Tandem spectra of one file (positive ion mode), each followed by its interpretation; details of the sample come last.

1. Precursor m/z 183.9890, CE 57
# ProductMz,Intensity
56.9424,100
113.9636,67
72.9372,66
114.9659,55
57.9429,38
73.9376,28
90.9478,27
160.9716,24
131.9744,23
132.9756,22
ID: Likely inorganic or metal-containing ion. tR 287 s.

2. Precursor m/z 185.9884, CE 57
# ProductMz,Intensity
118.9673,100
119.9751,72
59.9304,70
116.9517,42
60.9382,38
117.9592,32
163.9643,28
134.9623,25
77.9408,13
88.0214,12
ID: Likely inorganic or metal-containing ion. tR 293 s.

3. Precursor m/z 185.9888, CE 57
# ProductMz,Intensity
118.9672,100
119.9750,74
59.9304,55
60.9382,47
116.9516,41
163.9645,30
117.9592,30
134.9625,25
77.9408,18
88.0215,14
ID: Likely inorganic or metal-containing ion. The spectrum may be mixed. tR 318 s.

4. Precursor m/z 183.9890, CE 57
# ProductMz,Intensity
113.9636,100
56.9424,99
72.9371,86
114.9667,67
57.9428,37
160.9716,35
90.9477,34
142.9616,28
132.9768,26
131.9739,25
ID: Likely inorganic or metal-containing ion. tR 333 s.

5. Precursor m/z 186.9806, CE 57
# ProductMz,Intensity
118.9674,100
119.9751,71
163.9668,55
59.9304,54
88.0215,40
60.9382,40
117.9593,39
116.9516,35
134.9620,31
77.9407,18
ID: Likely inorganic or metal-containing ion. tR 343 s.

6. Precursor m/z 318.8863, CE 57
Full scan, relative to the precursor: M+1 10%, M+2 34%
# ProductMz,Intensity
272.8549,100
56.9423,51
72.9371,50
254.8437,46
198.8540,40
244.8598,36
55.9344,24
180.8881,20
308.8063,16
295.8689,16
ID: Likely inorganic or metal-containing ion. tR 352 s.

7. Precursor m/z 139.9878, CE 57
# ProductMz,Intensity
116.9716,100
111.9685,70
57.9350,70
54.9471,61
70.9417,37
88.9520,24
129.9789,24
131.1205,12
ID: Likely inorganic or metal-containing ion. tR 358 s.

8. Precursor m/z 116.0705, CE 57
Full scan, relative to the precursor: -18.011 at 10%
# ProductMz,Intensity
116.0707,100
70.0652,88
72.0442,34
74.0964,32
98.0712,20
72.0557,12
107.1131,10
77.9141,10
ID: Neutral losses: CH2O2 to 70.0652. Low-mass fragments fit 72.0557 C2H6N3+, 72.0442 C3H6NO+, 70.0652 C4H8N+. Commonly read as 70.0652 (proline immonium), though other structures fit. No formula scored well. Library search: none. tR 371 s.

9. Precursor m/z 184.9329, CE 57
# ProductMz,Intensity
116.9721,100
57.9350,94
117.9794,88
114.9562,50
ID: Likely inorganic or metal-containing ion. tR 401 s.

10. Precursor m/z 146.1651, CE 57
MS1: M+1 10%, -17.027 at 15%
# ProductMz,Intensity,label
72.0807,100,C4H10N+
58.0653,19,C3H8N+
112.1120,13,
ID: Likely spermidine, NCCCCNCCCN or a close isomer (C7H19N3, [M+H]+). Likely class: Organonitrogen compounds. tR 403 s.
Chance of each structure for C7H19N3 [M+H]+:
- spermidine, NCCCCNCCCN: 45%
- other: 55%

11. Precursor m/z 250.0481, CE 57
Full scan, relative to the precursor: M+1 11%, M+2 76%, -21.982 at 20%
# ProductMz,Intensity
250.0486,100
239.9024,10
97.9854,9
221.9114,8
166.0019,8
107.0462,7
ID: Likely inorganic or metal-containing ion. tR 412 s.

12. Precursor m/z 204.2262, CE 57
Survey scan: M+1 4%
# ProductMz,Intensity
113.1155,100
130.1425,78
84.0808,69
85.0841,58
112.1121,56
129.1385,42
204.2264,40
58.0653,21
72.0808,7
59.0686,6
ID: Composition C10H27N4+; not identified further. What was isolated is the M+1 isotope of that ion. tR 412 s.

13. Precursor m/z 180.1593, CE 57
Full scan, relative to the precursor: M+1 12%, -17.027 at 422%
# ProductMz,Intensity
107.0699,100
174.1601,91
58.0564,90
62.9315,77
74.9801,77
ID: Tentative composition C8H22NO3+. Some main peaks are unassigned, so the spectrum may be mixed. tR 426 s.

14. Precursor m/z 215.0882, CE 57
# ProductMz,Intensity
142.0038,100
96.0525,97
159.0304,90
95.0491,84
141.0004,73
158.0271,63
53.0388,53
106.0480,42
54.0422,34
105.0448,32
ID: Low-mass fragments fit 53.0388 C4H5+. No formula scored well. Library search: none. The spectrum may be mixed. tR 431 s.

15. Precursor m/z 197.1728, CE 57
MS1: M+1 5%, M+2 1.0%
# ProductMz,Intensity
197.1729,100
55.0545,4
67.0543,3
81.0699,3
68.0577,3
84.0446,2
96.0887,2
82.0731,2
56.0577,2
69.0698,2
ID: C12H22NO+; most likely C12H21NO as [M+H]+. No structure assigned. What was isolated is the M+1 isotope of that ion. tR 446 s.

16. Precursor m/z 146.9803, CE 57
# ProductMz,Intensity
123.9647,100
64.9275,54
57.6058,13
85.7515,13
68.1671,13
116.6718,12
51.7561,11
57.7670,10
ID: Likely inorganic or metal-containing ion. tR 450 s.

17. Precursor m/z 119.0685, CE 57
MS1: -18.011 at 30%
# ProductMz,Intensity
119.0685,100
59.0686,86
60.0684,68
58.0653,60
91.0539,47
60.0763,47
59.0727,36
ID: Composition C8H8N+; not identified further. What was isolated is the M+1 isotope of that ion. tR 456 s.

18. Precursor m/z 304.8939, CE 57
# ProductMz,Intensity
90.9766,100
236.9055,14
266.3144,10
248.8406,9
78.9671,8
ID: Likely inorganic or metal-containing ion. tR 459 s.

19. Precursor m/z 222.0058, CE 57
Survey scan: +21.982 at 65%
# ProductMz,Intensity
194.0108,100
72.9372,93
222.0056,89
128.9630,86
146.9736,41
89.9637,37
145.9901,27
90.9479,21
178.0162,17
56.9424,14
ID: Likely inorganic or metal-containing ion. tR 474 s.

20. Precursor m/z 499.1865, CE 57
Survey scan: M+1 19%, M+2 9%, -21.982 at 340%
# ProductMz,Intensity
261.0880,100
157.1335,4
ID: Tentative composition C16H36N4NaO8S2+. tR 481 s.

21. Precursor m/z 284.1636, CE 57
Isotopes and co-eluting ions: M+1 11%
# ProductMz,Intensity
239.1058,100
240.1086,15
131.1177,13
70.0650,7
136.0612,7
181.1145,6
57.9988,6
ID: Neutral losses: C2H7N to 239.1058. Low-mass fragments fit 131.1177 C6H15N2O+, 70.0650 C4H8N+. Tentative formulas, best first: C10H26N3O4S+, score 0.38. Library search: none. tR 481 s.

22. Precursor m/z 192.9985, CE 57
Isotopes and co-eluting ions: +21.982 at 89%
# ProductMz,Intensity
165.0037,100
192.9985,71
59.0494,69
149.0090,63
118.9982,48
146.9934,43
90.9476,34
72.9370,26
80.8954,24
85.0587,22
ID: Neutral losses: CO to 165.0037, CO2 to 149.0090, CH2O2 to 146.9934, C2H2O3 to 118.9982. Tentative formulas, best first: C6H9O3S2+, score 0.83. The first would be C6H8O3S2 as [M+H]+. Under C6H9O3S2+: fragments: 165.0037 C5H9O2S2+, 149.0090 C5H9OS2+, 146.9934 C5H7OS2+, 118.9982 C4H7S2+, 59.0494 C3H7O+. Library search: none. tR 484 s.

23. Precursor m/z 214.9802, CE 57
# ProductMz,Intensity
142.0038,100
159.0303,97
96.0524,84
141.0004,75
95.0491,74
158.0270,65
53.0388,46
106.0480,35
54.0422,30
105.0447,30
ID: No formula scored well. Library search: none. The spectrum may be mixed. tR 486 s.

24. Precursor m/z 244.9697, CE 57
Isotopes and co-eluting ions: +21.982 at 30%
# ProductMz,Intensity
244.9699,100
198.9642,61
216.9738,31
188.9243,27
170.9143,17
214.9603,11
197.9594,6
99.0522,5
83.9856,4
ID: Likely inorganic or metal-containing ion. tR 488 s.

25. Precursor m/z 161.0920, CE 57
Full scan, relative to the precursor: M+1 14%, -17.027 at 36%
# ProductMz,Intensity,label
102.0551,100,C4H8NO2+
84.0442,54,C4H6NO+
161.0924,33,C6H13N2O3+ (precursor)
112.9310,18,
154.8229,17,
ID: Composition C6H13N2O3+; not identified further. tR 489 s.
Chance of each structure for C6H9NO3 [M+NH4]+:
- Methyl 2-acetamidoacrylate, C=C(NC(C)=O)C(=O)OC: 23%
- other: 77%

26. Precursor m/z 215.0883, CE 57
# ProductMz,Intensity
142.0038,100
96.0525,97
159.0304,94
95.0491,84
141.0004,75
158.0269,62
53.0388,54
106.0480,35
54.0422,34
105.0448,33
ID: Low-mass fragments fit 53.0388 C4H5+. No formula scored well. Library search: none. The spectrum may be mixed. tR 493 s.

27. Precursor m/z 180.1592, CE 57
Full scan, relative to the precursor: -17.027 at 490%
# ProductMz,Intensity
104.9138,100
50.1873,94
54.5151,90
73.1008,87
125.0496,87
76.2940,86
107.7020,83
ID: Tentative composition C8H22NO3+. Some main peaks are unassigned, so the spectrum may be mixed. tR 494 s.

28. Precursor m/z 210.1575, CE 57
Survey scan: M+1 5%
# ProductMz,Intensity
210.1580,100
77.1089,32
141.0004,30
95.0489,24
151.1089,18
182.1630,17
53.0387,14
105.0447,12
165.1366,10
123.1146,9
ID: Neutral losses: CO to 182.1630, CH3NO to 165.1366. No formula scored well. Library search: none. tR 495 s.

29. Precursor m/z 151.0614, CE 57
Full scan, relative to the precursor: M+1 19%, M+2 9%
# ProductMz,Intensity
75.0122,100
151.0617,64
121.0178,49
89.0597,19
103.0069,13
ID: Tentative composition C6H7N4O+. Another ion of the same compound would help confirm this. Some main peaks are unassigned, so the spectrum may be mixed. tR 499 s.

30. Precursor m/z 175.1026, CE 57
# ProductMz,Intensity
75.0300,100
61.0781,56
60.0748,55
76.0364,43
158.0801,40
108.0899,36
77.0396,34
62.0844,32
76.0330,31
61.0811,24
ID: No formula scored well. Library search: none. The spectrum may be mixed. tR 512 s.

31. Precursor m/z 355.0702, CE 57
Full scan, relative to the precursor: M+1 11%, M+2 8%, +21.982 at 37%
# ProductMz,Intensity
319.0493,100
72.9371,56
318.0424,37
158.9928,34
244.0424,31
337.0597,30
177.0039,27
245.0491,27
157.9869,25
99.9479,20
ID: Neutral losses: H2O to 337.0597, 2 H2O to 319.0493. No formula scored well. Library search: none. tR 525 s.

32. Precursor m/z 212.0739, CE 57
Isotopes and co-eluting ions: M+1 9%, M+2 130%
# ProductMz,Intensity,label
95.0492,100,C6H7O+
141.0004,94,C6H5O2S+ from *S(=O)(=O)c1ccccc1
212.0737,74,C10H14NO2S+ (precursor)
53.0387,60,C4H5+
70.0651,57,C4H8N+ pyrrolinium (proline/pyrrolidine immonium)
105.0444,41,
170.0261,24,C7H8NO2S+
77.0385,21,C6H5+ phenyl
188.9242,21,
51.0232,16,C4H3+
ID: Likely 1-(benzenesulfonyl)pyrrolidine, O=S(=O)(c1ccccc1)N1CCCC1 (C10H13NO2S, [M+H]+). Likely class: Benzene and substituted derivatives. tR 534 s.
Chance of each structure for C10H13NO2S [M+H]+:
- 1-(benzenesulfonyl)pyrrolidine, O=S(=O)(c1ccccc1)N1CCCC1: 77%
- other: 23%

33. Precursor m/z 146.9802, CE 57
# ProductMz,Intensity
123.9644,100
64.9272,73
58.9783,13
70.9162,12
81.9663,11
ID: Likely inorganic or metal-containing ion. tR 563 s.

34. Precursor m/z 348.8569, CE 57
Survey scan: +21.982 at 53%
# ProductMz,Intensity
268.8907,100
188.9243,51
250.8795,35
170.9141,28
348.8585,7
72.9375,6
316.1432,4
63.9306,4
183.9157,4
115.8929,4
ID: Likely inorganic or metal-containing ion. tR 564 s.

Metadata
Acquired on: Thermo Q Exactive HF hybrid Orbitrap
Run type: blank
Study: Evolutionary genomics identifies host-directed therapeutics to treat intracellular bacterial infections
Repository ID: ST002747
